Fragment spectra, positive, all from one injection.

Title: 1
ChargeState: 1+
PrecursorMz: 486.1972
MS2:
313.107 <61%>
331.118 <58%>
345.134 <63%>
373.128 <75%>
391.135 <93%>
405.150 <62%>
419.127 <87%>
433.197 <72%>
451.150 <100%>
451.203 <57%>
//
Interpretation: Ion formula C22H32NO11+; adduct and structure open. Observed at 5.9 min.

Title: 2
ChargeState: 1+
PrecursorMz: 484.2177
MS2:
229.107 <44%> C11H17O5+
371.150 <67%> C21H23O6+ (C2H11NO4 lost)
385.165 <52%> C22H25O6+ (CH9NO4 lost)
389.163 <60%>
403.178 <67%> C22H27O7+ (CH7NO3 lost)
417.159 <62%>
431.170 <64%> C23H27O8+ (2 H2O + NH3 lost)
435.175 <50%>
449.187 <100%>
467.199 <53%>
//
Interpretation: Ion formula C23H34NO10+; adduct and structure open. (p = 0.99). Observed at 5.9 min.

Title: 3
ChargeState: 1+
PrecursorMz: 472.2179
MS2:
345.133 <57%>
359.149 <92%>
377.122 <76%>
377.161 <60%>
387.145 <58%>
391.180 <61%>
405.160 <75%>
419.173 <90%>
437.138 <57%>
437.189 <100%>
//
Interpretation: Likely formula C22H30O10 ([M+NH4]+, ion C22H34NO10+). Observed at 5.9 min.

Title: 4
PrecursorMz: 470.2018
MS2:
329.139 <44%> C19H21O5+ (C3H11NO5 lost)
357.133 <58%> C20H21O6+ (C2H11NO4 lost)
375.144 <52%> C20H23O7+ (C2H9NO3 lost)
389.159 <60%>
403.138 <60%>
407.172 <41%> C21H27O8+ (CH5NO2 lost)
417.147 <52%>
421.150 <55%> C21H25O9+ (CH7NO lost)
435.162 <100%>
453.175 <45%> C22H29O10+ (NH3 lost)
//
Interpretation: Likely formula C22H28O10 ([M+NH4]+, ion C22H32NO10+). (p = 0.97). Observed at 5.9 min.

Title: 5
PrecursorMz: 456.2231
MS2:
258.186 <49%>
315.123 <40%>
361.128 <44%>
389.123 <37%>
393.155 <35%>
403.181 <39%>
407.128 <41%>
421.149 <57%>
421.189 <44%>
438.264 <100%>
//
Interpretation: Ion formula C22H34NO9+; adduct and structure open. Observed at 5.9 min.

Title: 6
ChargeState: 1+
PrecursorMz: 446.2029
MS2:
273.112 <58%>
319.118 <62%> C17H19O6+ (C3H13NO4 lost)
333.133 <84%> C18H21O6+ (C2H11NO4 lost)
351.144 <91%> C18H23O7+ (C2H9NO3 lost)
361.128 <57%> C19H21O7+ (CH11NO3 lost)
365.160 <62%> C19H25O7+ (CH7NO3 lost)
379.139 <100%> C19H23O8+ (CH9NO2 lost)
393.153 <70%>
397.153 <67%>
411.168 <87%> C20H27O9+ (H2O + NH3 lost)
//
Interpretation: Likely formula C20H28O10 ([M+NH4]+, ion C20H32NO10+). (p = 0.89). Observed at 5.9 min.

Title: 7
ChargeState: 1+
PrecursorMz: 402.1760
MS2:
247.097 <63%>
289.108 <59%> C16H17O5+ (C2H11NO4 lost)
307.118 <78%> C16H19O6+ (C2H9NO3 lost)
335.113 <72%> C17H19O7+ (CH9NO2 lost)
339.144 <62%> C17H23O7+ (CH5NO2 lost)
349.165 <59%>
353.124 <84%> C17H21O8+ (CH7NO lost)
367.139 <99%> C18H23O8+ (H2O + NH3 lost)
367.177 <59%>
370.238 <100%>
//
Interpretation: Likely formula C18H24O9 ([M+NH4]+, ion C18H28NO9+). (p = 0.97). Observed at 5.9 min.

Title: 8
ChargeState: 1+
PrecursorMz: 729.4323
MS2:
107.086 <6%> C8H11+
124.112 <58%> C8H14N+
135.081 <57%> C9H11O+
150.128 <25%> C10H16N+
162.128 <10%> C11H16N+
163.136 <7%> C11H17N+•
258.185 <21%> C17H24NO+
276.196 <27%> C17H26NO2+
711.423 <10%> C40H59N2O9+ (H2O lost)
729.433 <100%> C40H61N2O10+ precursor
//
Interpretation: Ion formula probably C40H61N2O10+. (p = 0.56). Observed at 5.9 min.

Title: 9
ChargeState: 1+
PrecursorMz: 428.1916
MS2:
287.128 <48%> C17H19O4+ (C3H11NO5 lost)
315.123 <49%> C18H19O5+ (C2H11NO4 lost)
333.133 <66%> C18H21O6+ (C2H9NO3 lost)
347.149 <56%> C19H23O6+ (CH7NO3 lost)
361.128 <53%> C19H21O7+ (CH9NO2 lost)
365.160 <53%> C19H25O7+ (CH5NO2 lost)
375.143 <53%>
379.139 <62%> C19H23O8+ (CH7NO lost)
393.154 <100%>
411.165 <42%>
//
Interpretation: Likely formula C20H26O9 ([M+NH4]+, ion C20H30NO9+). (p = 0.97). Observed at 5.9 min.

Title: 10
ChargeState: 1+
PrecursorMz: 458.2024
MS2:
285.113 <54%>
303.123 <56%>
317.139 <61%> C18H21O5+ (C3H11NO5 lost)
345.134 <82%> C19H21O6+ (C2H11NO4 lost)
363.144 <85%> C19H23O7+ (C2H9NO3 lost)
377.160 <68%> C20H25O7+ (CH7NO3 lost)
391.138 <81%>
405.150 <69%>
409.153 <69%>
423.165 <100%>
//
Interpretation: Likely formula C21H28O10 ([M+NH4]+, ion C21H32NO10+). (p = 0.96). Observed at 6.0 min.

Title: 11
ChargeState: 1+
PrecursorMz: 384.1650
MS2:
289.108 <45%> C16H17O5+ (C2H9NO3 lost)
303.159 <54%>
321.133 <47%> C17H21O6+ (CH5NO2 lost)
321.170 <42%>
331.154 <56%>
335.113 <42%> C17H19O7+ (CH7NO lost)
349.128 <76%>
349.165 <100%>
367.139 <62%>
367.176 <49%>
//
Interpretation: Ion formula C18H26NO8+; adduct and structure open. (p = 0.99). Observed at 6.0 min.

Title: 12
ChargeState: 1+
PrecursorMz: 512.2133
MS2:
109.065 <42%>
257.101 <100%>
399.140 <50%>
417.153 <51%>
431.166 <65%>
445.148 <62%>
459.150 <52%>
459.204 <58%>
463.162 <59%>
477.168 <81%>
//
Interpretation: Ion formula C24H34NO11+; adduct and structure open. A better scan would help confirm this. Observed at 6.0 min.

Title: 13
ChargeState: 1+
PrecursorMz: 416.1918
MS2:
275.128 <52%> C16H19O4+ (C3H11NO5 lost)
289.107 <55%> C16H17O5+ (C3H13NO4 lost)
303.123 <84%> C17H19O5+ (C2H11NO4 lost)
321.134 <92%> C17H21O6+ (C2H9NO3 lost)
335.149 <62%> C18H23O6+ (CH7NO3 lost)
349.128 <81%> C18H21O7+ (CH9NO2 lost)
353.160 <68%> C18H25O7+ (CH5NO2 lost)
363.144 <62%>
367.139 <81%> C18H23O8+ (CH7NO lost)
381.154 <100%>
//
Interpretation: Likely formula C19H26O9 ([M+NH4]+, ion C19H30NO9+). (p = 0.98). Observed at 6.0 min.

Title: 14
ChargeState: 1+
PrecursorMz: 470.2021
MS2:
329.139 <48%> C19H21O5+ (C3H11NO5 lost)
357.134 <58%> C20H21O6+ (C2H11NO4 lost)
375.145 <62%> C20H23O7+ (C2H9NO3 lost)
389.159 <54%>
403.137 <57%>
407.171 <39%> C21H27O8+ (CH5NO2 lost)
417.146 <47%>
421.149 <44%>
435.161 <100%>
453.176 <49%> C22H29O10+ (NH3 lost)
//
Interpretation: Likely formula C22H28O10 ([M+NH4]+, ion C22H32NO10+). (p = 0.96). Observed at 6.0 min.

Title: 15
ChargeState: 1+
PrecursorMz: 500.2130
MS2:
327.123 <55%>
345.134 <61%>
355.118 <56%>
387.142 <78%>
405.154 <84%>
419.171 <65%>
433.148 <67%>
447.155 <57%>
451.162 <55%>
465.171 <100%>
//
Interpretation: Ion formula C23H34NO11+; adduct and structure open. Observed at 6.0 min.

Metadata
Source given for the study: environmental samples
Mass spectrometer: Q Exactive
Preparation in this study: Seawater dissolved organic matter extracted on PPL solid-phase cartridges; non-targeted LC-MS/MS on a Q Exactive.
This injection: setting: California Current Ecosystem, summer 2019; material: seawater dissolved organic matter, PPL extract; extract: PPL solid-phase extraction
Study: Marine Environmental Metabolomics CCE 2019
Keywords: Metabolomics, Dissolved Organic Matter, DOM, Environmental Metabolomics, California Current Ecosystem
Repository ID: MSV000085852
